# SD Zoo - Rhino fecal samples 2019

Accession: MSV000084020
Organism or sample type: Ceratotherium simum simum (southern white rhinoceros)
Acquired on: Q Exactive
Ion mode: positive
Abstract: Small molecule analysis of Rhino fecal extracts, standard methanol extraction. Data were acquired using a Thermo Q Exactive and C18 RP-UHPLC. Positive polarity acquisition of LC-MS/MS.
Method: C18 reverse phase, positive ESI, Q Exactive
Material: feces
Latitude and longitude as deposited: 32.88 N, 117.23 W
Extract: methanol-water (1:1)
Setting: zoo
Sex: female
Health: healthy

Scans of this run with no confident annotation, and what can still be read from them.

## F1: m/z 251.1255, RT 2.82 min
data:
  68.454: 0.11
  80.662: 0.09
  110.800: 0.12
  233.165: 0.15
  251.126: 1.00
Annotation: Ion formula probably C12H20NaO4+. A better scan would help confirm this.

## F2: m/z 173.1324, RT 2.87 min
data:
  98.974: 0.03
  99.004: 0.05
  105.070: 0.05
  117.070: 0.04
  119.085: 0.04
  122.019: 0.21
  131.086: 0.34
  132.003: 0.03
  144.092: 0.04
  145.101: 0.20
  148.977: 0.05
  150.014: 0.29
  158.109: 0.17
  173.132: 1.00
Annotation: The ion is C13H17+. A better scan would help confirm this. Estimated probability 0.92.
Chance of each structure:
- 4,6,7-trimethyl-1,2,3,4-tetrahydronaphthalen-1-ol, Cc1cc2c(cc1C)C(O)CCC2C as [M+H-H2O]+ (0.06)
- 1,1,6-Trimethyl-1,2-dihydronaphthalene, Cc1ccc2c(c1)C=CCC2(C)C as [M+H]+ (0.05)
- 2,2,4,7-tetramethyl-1,3-dihydroinden-1-ol, Cc1ccc(C)c2c1CC(C)(C)C2O as [M+H-H2O]+ (0.04)
- other (0.85)
Annotated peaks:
- 173.132 precursor
- 158.109 C12H14+•
- 145.101 C11H13+ loss of C2H4
- 131.086 C10H11+ loss of C3H6
- 119.085 C9H11+ loss of C4H6
- 117.070 C9H9+ loss of C4H8
- 105.070 C8H9+ loss of C5H8

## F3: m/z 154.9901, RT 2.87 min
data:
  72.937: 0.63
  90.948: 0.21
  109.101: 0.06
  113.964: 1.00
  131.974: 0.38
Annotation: Likely inorganic or metal-containing ion. Estimated probability 0.80.

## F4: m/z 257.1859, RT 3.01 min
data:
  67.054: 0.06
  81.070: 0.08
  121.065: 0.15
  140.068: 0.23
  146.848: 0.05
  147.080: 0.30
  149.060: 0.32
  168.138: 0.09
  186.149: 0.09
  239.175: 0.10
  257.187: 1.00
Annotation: Ion formula probably C13H25N2O3+. A better scan would help confirm this. Estimated probability 0.89.
Annotated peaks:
- 257.187 precursor
- 239.175 C13H23N2O2+ loss of H2O
- 186.149 C10H20NO2+ loss of C3H5NO
- 168.138 C10H18NO+ loss of C3H7NO2
- 147.080 C10H11O+
- 121.065 C8H9O+
- 81.070 C6H9+
- 67.054 C5H7+

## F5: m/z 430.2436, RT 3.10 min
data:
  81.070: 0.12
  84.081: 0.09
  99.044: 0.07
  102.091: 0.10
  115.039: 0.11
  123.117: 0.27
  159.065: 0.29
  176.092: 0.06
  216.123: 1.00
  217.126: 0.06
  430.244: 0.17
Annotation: [M+H]+ of C21H35NO8, probably COC(=O)CCC(=O)OCCN1C(C)(C)CC(OC(=O)CCC(=O)OC)CC1(C)C. Likely class: Carboxylic acids and derivatives. Estimated probability 0.78.
Chance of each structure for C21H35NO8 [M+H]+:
- COC(=O)CCC(=O)OCCN1C(C)(C)CC(OC(=O)CCC(=O)OC)CC1(C)C (0.78)
- other (0.22)
Annotated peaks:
- 430.244 precursor
- 216.123 C10H18NO4+
- 176.092 C7H14NO4+
- 159.065 C7H11O4+ (piece *CCOC(=O)CCC(=O)OC)
- 123.117 C9H15+
- 115.039 C5H7O3+ (piece *C(=O)CCC(=O)OC)
- 102.091 C5H12NO+
- 99.044 C5H7O2+
- 84.081 C5H10N+ tetrahydropyridinium (piperidine type)
- 81.070 C6H9+

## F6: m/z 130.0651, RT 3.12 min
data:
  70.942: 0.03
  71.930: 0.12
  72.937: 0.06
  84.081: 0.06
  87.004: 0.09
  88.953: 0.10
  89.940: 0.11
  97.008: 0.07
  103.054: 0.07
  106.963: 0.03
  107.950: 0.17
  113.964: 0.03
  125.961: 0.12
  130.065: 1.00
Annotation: Ion formula probably C9H8N+.

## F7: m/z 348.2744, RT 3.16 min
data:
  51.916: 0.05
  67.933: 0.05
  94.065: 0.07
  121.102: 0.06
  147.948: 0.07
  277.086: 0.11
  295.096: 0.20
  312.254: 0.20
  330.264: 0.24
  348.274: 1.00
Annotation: Ion formula probably C18H38NO5+. Estimated probability 0.82.
Chance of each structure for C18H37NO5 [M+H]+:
- 2-(dodecylamino)-3,4,5,6-tetrahydroxyhexanal, CCCCCCCCCCCCNC(C=O)C(O)C(O)C(O)CO (0.17)
- other (0.83)
Annotated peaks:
- 348.274 precursor
- 330.264 C18H36NO4+ loss of H2O
- 312.254 C18H34NO3+ loss of 2 H2O
- 121.102 C9H13+
- 94.065 C6H8N+

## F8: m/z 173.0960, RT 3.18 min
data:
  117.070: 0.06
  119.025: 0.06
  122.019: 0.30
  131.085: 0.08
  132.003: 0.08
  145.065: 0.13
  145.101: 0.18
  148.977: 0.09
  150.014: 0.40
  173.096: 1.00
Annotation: The ion is C12H13O+.

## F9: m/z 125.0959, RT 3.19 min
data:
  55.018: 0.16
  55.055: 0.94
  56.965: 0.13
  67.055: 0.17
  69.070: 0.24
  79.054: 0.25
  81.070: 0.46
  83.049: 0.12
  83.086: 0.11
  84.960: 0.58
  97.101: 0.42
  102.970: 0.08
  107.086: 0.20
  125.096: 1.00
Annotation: C8H13O+; most likely C8H12O as [M+H]+. No structure assigned. Estimated probability 0.79.
Annotated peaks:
- 125.096 precursor
- 107.086 C8H11+ loss of H2O
- 97.101 C7H13+ loss of CO
- 83.086 C6H11+ loss of C2H2O
- 83.049 C5H7O+ loss of C3H6
- 81.070 C6H9+ loss of C2H4O
- 79.054 C6H7+ loss of C2H6O
- 69.070 C5H9+ loss of C3H4O
- 67.055 C5H7+ loss of C3H6O
- 55.055 C4H7+ loss of C4H6O
- 55.018 C3H3O+ loss of C5H10

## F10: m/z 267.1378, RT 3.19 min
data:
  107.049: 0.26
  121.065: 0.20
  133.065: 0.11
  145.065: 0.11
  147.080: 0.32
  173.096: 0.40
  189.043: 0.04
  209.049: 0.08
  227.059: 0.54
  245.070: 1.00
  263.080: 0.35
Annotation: The ion is C18H19O2+. A better scan would help confirm this. Some main peaks are unassigned, so the spectrum may be mixed.

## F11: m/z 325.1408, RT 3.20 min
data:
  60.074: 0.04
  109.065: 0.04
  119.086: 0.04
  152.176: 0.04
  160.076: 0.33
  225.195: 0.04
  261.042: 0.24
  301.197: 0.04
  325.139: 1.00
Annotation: Ion formula probably C18H22NaO4+. This ion alone may not settle the call.

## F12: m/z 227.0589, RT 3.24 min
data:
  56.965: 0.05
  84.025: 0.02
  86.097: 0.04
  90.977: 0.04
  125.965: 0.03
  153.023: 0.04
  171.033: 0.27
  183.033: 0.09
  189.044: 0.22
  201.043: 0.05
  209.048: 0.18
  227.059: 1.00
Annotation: Likely metal adduct ion. Estimated probability 0.97.

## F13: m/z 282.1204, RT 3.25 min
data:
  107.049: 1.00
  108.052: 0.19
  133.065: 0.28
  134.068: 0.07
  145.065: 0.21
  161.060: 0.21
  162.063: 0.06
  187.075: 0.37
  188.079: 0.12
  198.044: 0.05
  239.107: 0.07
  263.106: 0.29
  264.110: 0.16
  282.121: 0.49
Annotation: Ion formula probably C18H17O3+. What was isolated is the M+1 isotope of that ion. Estimated probability 0.70.

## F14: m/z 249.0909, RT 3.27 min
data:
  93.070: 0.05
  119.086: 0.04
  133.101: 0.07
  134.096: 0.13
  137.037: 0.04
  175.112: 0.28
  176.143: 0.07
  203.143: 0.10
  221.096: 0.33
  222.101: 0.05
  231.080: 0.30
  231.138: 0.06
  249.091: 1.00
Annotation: The ion is C17H13O2+.

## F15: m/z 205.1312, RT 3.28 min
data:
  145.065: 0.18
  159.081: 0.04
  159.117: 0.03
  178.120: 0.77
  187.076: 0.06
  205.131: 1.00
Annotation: Ion formula probably C10H18N2NaO+. Estimated probability 0.83.
Annotated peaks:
- 205.131 precursor
- 178.120 C9H17NNaO+ loss of HCN

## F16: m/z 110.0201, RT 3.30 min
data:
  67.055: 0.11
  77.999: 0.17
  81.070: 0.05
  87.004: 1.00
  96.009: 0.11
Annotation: Probably not a sample metabolite as such: magnesium adduct ion, MgC2H4N3O+. A better scan would help confirm this. Estimated probability 0.90.

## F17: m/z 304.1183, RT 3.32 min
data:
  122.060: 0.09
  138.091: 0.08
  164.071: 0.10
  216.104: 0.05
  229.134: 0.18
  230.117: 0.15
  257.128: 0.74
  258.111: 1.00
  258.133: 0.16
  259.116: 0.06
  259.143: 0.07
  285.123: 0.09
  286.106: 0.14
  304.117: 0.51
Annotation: Precursor loses C2H2O3 to 230.117. Fragments with one fitting formula: 138.091 C8H12NO+, 122.060 C7H8NO+.

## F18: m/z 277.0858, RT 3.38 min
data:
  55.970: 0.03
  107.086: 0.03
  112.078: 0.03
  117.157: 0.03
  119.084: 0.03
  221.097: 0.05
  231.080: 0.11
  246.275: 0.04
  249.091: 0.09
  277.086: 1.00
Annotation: [M+H]+ of C18H12O3; best candidate, uncertain: Tanshinone I, Cc1coc2c1C(=O)C(=O)c1c-2ccc2c(C)cccc12. Estimated probability 0.56.
Chance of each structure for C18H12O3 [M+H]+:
- Tanshinone I, Cc1coc2c1C(=O)C(=O)c1c-2ccc2c(C)cccc12 (0.56)
- 5-hydroxy-3,4-diphenylcyclohexa-3,5-diene-1,2-dione, O=C1C=C(O)C(c2ccccc2)=C(c2ccccc2)C1=O (0.05)
- other (0.39)
Annotated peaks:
- 277.086 precursor
- 249.091 C17H13O2+ loss of CO
- 231.080 C17H11O+ loss of CH2O2
- 221.097 C16H13O+ loss of C2O2

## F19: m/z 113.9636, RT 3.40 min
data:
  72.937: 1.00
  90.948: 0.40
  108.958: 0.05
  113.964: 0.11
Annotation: Probably not a sample metabolite as such: iron adduct ion, FeC2H4NO+. Estimated probability 0.97.

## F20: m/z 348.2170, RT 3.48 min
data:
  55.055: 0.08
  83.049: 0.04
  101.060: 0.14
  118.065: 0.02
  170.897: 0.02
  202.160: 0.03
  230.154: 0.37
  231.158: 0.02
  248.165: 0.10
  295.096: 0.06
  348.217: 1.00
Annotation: Ion formula probably C20H30NO4+. Estimated probability 0.89.
Chance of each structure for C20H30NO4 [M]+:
- O=C(O)CCCCCCCC=Cc1cccc[n+]1CCCCC(=O)O (in silico) (0.13)
- O=C(O)CCCCCCCC=Cc1ccc[n+](CCCCC(=O)O)c1 (in silico) (0.04)
- other (0.83)
Annotated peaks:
- 348.217 precursor
- 248.165 C15H22NO2+
- 230.154 C15H20NO+
- 202.160 C14H20N+
- 118.065 C8H8N+
- 101.060 C5H9O2+
- 83.049 C5H7O+
- 55.055 C4H7+

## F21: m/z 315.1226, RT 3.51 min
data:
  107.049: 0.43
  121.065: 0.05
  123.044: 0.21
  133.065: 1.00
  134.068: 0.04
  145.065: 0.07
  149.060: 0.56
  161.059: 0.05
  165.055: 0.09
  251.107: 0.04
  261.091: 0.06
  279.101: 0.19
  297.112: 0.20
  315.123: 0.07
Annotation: Tentatively 6-Hydroxyenterolactone, O=C1OCC(Cc2cccc(O)c2)C1Cc1cc(O)ccc1O or a related isomer (C18H18O5, [M+H]+). Likely class: Furanoid lignans. Estimated probability 0.52.
Chance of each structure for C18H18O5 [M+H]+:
- 5-Hydroxyenterolactone, O=C1OCC(Cc2cccc(O)c2)C1Cc1cc(O)cc(O)c1 (0.26)
- 4'-Hydroxyenterolactone, O=C1OCC(Cc2ccc(O)c(O)c2)C1Cc1cccc(O)c1 (0.10)
- 4-Hydroxyenterolactone, O=C1OCC(Cc2cccc(O)c2)C1Cc1ccc(O)c(O)c1 (0.08)
- 6'-Hydroxyenterolactone, O=C1OCC(Cc2cc(O)ccc2O)C1Cc1cccc(O)c1 (0.04)
- 6-Hydroxyenterolactone, O=C1OCC(Cc2cccc(O)c2)C1Cc1cc(O)ccc1O (0.04)
- other (0.48)
Annotated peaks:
- 315.123 precursor
- 297.112 C18H17O4+ loss of H2O
- 279.101 C18H15O3+ loss of 2 H2O
- 261.091 C18H13O2+ loss of 3 H2O
- 251.107 C17H15O2+ loss of CH2O2 + H2O
- 165.055 C9H9O3+
- 161.059 C10H9O2+
- 149.060 C9H9O2+
- 145.065 C10H9O+
- 133.065 C9H9O+
- 123.044 C7H7O2+
- 121.065 C8H9O+
- 107.049 C7H7O+

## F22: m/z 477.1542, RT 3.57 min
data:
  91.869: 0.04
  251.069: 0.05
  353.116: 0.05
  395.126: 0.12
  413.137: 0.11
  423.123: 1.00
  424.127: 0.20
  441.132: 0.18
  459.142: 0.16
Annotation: C27H25O8+; most likely C27H24O8 as [M+H]+. No structure assigned. Estimated probability 0.89.
Annotated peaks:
- 459.142 C27H23O7+ loss of H2O
- 441.132 C27H21O6+ loss of 2 H2O
- 423.123 C27H19O5+ loss of 3 H2O
- 413.137 C26H21O5+ loss of CH2O2 + H2O

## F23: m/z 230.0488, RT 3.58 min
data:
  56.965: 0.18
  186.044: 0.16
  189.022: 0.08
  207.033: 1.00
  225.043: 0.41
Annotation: Likely siloxane background ion. Estimated probability 0.95.

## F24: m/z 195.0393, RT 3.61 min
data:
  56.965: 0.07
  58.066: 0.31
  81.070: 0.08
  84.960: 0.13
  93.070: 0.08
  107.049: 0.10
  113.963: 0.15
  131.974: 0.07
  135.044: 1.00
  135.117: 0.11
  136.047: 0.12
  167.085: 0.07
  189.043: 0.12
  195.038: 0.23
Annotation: Unassigned.

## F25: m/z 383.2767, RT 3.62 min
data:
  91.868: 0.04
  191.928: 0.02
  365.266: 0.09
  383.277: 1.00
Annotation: Ion formula probably C20H40NaO5+. Estimated probability 0.85.
Annotated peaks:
- 383.277 precursor
- 365.266 C20H38NaO4+ loss of H2O

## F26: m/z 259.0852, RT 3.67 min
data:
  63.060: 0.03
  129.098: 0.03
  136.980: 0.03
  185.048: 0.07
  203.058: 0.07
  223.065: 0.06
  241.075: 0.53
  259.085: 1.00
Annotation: Likely metal adduct ion. Estimated probability 0.90.

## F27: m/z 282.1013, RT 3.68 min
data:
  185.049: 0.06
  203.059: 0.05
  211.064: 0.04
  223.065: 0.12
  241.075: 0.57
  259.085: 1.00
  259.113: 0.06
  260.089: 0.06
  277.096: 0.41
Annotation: Likely metal adduct ion. Estimated probability 0.75.

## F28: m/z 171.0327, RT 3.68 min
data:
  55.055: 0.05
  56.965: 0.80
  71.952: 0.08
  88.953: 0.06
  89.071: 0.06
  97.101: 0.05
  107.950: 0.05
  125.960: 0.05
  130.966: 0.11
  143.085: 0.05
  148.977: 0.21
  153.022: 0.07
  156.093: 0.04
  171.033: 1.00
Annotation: Fragments with one fitting formula: 55.055 C4H7+.

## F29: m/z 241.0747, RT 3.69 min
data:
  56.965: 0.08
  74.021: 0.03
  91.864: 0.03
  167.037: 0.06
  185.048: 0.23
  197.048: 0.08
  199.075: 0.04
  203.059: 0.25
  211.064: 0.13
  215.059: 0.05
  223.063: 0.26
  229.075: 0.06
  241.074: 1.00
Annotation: Precursor loses H2O to 223.063, CH2O to 211.064.
